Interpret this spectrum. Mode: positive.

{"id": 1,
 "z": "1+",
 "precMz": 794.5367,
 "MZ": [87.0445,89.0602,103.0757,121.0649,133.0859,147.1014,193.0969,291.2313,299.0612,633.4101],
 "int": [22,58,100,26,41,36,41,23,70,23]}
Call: Best ion formula, uncertain: C40H72N7O9+. This spectrum alone may not be enough to confirm it. Elutes at 7.6 min.
Structure candidates for C40H71N7O9 [M+H]+, most likely first: 13% Taxlllaid C, CC(C)CCC(=O)NC1C(=O)NC(C)C(=O)NC(CC(C)C)C(=O)NC(CC(C)C)C(=O)NC(CC(C)C)C(=O)NC(CC(C)C)C(=O)NC(C)C(=O)OC1C; 87% none of these
Assigned peaks: 633.4101 = C35H57N2O8+; 193.0969 = C10H13N2O2+; 147.1014 = C7H15O3+; 121.0649 = C8H9O+; 103.0757 = C5H11O2+; 87.0445 = C4H7O2+

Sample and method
Organism: Homo sapiens
MS platform: Q Exactive
Preparation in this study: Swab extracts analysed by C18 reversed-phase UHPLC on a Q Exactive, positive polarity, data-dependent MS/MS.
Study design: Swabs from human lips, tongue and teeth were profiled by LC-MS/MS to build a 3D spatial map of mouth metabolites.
Method: C18 RP-UHPLC, Q Exactive, positive mode
Material: mouth swab
Title: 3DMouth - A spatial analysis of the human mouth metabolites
